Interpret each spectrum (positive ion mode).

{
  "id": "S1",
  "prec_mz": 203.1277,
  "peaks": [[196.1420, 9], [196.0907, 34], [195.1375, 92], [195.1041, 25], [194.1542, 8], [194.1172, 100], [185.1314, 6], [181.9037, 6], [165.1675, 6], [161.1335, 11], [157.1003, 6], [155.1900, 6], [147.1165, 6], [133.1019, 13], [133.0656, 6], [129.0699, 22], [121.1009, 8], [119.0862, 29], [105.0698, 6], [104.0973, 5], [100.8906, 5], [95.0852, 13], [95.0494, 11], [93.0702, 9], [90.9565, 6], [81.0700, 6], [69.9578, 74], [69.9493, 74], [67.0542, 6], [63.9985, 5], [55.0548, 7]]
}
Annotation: Tentative composition C10H19O4+. Much of the strong signal is not assigned to this ion.

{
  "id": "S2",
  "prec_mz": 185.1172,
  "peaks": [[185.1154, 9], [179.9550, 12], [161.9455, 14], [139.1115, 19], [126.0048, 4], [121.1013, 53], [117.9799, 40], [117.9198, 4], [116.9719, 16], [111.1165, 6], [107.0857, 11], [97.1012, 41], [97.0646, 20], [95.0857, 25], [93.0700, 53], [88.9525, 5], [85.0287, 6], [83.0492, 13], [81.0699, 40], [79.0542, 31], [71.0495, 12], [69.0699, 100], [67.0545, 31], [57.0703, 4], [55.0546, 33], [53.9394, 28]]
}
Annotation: Ion C10H17O3+, likely [M+H]+ of C10H16O3; structure open.
Candidates, with the chance of each: Sebacic acid, O=C(O)CCCCCCCCC(=O)O as [M+H-H2O]+: 18%; oxacycloundecane-2,11-dione, O=C1CCCCCCCCC(=O)O1 as [M+H]+: 3%; something else: 79%
Peaks: 55.0546: C4H7+ loss of C6H10O3; 57.0703: C4H9+ loss of C6H8O3; 67.0545: C5H7+ loss of C5H10O3; 69.0699: C5H9+ loss of C5H8O3; 71.0495: C4H7O+ loss of C6H10O2; 79.0542: C6H7+ loss of C4H10O3; 81.0699: C6H9+ loss of C4H8O3; 83.0492: C5H7O+ loss of C5H10O2; 85.0287: C4H5O2+ loss of C6H12O; 93.0700: C7H9+ loss of C3H8O3; 95.0857: C7H11+ loss of C3H6O3; 97.0646: C6H9O+ loss of C4H8O2; 97.1012: C7H13+ loss of C3H4O3; 107.0857: C8H11+ loss of C2H6O3; 111.1165: C8H15+ loss of C2H2O3; 121.1013: C9H13+ loss of CH2O2 + H2O; 139.1115: C9H15O+ loss of CH2O2; 185.1154: C10H17O3+ (precursor)

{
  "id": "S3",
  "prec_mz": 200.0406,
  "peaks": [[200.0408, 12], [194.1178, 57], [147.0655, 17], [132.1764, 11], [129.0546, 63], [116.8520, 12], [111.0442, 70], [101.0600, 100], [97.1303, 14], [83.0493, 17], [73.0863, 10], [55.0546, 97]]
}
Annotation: Formula: undetermined. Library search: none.

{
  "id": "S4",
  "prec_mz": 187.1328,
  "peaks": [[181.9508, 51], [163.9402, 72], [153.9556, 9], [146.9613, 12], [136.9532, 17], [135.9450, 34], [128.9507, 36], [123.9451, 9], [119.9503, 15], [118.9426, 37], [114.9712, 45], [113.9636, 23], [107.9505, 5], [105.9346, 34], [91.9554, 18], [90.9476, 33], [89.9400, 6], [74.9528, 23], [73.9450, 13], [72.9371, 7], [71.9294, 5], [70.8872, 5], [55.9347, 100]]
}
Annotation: Reads as inorganic or metal-containing ion.

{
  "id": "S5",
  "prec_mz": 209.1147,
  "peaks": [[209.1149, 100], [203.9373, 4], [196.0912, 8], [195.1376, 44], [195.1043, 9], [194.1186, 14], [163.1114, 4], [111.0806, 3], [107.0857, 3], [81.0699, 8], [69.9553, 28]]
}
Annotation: Low-mass fragments fit 111.0806 C7H11O+, 81.0699 C6H9+. Formula: undetermined. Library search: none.

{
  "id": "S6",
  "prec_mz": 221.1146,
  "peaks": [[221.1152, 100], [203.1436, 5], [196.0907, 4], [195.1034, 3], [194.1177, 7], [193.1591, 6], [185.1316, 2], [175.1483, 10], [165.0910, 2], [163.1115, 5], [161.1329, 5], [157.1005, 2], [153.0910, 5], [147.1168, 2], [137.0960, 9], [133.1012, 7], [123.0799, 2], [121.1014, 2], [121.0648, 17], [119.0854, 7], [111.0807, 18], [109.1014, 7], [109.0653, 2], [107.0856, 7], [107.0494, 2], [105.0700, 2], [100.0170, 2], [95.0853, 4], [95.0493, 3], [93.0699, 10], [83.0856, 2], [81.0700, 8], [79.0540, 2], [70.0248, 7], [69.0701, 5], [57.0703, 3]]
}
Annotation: Tentative composition C11H18NaO3+. The call may need more than this one scan.
Peaks: 57.0703: C4H9+ loss of C7H9NaO3; 69.0701: C5H9+ loss of C6H9NaO3; 79.0540: C6H7+ loss of C5H11NaO3; 81.0700: C6H9+ loss of C5H9NaO3; 83.0856: C6H11+ loss of C5H7NaO3; 93.0699: C7H9+ loss of C4H9NaO3; 95.0493: C6H7O+ loss of C5H11NaO2; 95.0853: C7H11+ loss of C4H7NaO3; 105.0700: C8H9+ loss of C3H9NaO3; 107.0494: C7H7O+ loss of C4H11NaO2; 107.0856: C8H11+ loss of C3H7NaO3; 109.0653: C7H9O+ loss of C4H9NaO2; 109.1014: C8H13+ loss of C3H5NaO3; 111.0807: C7H11O+ loss of C4H7NaO2; 119.0854: C9H11+ loss of C2H7NaO3; 121.0648: C8H9O+ loss of C3H9NaO2; 121.1014: C9H13+ loss of C2H5NaO3; 123.0799: C8H11O+ loss of C3H7NaO2; 133.1012: C10H13+ loss of CH5NaO3; 137.0960: C9H13O+ loss of C2H5NaO2; 147.1168: C11H15+ loss of H3NaO3; 153.0910: C9H13O2+ loss of C2H5NaO; 163.1115: C11H15O+ loss of H3NaO2; 165.0910: C10H13O2+ loss of CH5NaO; 221.1152: C11H18NaO3+ (precursor)

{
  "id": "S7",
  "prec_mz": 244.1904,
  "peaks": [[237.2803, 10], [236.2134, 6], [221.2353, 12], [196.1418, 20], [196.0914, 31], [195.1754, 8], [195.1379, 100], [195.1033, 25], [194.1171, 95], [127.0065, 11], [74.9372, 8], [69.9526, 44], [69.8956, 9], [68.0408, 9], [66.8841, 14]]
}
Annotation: Tentatively Methyl dihydrojasmonate, CCCCCC1C(=O)CCC1CC(=O)OC or a related isomer (C13H22O3, [M+NH4]+). Much of the strong signal is not assigned to this ion.

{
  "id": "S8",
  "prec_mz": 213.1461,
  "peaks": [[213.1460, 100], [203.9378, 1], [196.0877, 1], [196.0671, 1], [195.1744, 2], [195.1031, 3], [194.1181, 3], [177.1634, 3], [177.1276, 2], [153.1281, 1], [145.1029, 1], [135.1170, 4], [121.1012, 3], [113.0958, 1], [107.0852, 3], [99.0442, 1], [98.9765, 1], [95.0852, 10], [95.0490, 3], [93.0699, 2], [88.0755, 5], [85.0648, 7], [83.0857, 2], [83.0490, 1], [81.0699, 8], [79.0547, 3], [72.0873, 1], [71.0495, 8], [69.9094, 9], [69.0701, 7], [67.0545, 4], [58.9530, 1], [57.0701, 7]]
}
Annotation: Low-mass fragments fit 57.0701 C4H9+. Formula: undetermined. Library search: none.

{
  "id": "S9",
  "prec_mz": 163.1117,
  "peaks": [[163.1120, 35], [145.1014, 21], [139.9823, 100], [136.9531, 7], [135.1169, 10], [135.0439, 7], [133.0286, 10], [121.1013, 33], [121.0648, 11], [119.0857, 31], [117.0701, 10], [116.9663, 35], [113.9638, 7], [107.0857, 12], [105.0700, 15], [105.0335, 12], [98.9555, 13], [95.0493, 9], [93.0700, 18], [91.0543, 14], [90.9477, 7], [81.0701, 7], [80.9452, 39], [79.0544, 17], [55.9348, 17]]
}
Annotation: Tentative composition C11H15O+.

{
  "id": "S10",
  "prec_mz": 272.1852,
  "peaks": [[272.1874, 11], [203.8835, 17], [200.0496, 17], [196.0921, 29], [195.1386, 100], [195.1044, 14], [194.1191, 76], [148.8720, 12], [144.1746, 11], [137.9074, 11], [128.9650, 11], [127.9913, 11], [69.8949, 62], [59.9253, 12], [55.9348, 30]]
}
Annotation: Tentative composition C14H26NO4+. Much of the strong signal is not assigned to this ion.

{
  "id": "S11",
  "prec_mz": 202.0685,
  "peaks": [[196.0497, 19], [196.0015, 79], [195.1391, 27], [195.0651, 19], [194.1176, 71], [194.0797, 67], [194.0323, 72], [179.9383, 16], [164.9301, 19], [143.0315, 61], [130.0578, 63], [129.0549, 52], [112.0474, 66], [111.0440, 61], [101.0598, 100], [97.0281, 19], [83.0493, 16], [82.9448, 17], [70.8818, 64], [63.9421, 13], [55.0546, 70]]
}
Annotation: Tentative composition C6H13NNaO5+. The call may need more than this one scan. Much of the strong signal is not assigned to this ion.

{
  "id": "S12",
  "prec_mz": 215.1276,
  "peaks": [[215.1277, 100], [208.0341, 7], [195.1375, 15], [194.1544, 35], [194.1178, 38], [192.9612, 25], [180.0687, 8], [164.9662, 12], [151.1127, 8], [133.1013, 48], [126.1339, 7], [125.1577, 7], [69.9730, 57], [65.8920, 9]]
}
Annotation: Precursor loses CH2O2 + H2O to 151.1127. Formula: undetermined. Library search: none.

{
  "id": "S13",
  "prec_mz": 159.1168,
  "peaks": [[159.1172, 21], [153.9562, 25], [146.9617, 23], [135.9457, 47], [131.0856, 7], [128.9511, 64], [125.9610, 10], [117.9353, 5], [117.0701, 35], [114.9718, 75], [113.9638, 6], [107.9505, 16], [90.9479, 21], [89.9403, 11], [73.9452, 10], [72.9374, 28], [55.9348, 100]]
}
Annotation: Reads as inorganic or metal-containing ion.

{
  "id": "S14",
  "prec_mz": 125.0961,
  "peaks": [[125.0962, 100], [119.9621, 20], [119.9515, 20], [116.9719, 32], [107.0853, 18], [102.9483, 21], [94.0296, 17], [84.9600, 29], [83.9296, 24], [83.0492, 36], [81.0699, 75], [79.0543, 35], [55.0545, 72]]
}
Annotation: Tentative composition C8H13O+. The call may need more than this one scan.
Peaks: 55.0545: C4H7+ loss of C4H6O; 79.0543: C6H7+ loss of C2H6O; 81.0699: C6H9+ loss of C2H4O; 83.0492: C5H7O+ loss of C3H6; 107.0853: C8H11+ loss of H2O; 125.0962: C8H13O+ (precursor)

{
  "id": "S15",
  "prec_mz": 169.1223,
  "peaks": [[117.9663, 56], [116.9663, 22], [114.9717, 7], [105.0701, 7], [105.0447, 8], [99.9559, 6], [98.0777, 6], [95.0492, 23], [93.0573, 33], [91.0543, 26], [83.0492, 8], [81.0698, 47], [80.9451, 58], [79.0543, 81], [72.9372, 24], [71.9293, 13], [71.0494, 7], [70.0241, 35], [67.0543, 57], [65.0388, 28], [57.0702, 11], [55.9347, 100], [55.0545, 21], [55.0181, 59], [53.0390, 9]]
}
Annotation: Composition C10H17O2+; not identified further.
Peaks: 53.0390: C4H5+ loss of C6H12O2; 55.0181: C3H3O+ loss of C7H14O; 55.0545: C4H7+ loss of C6H10O2; 57.0702: C4H9+ loss of C6H8O2; 65.0388: C5H5+ loss of C5H12O2; 67.0543: C5H7+ loss of C5H10O2; 71.0494: C4H7O+ loss of C6H10O; 79.0543: C6H7+ loss of C4H10O2; 81.0698: C6H9+ loss of C4H8O2; 83.0492: C5H7O+ loss of C5H10O; 91.0543: C7H7+ loss of C3H10O2; 95.0492: C6H7O+ loss of C4H10O; 105.0701: C8H9+ loss of C2H8O2

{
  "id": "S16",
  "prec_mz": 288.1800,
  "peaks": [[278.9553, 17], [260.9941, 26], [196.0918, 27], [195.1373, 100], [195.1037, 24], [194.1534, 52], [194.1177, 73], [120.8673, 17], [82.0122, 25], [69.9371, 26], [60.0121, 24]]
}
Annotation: Tentative composition C14H26NO5+.
Peaks: 194.1177: C11H16NO2+ loss of C3H10O3; 194.1534: C12H20NO+ loss of C2H6O4; 195.1373: C12H19O2+ loss of C2H7NO3
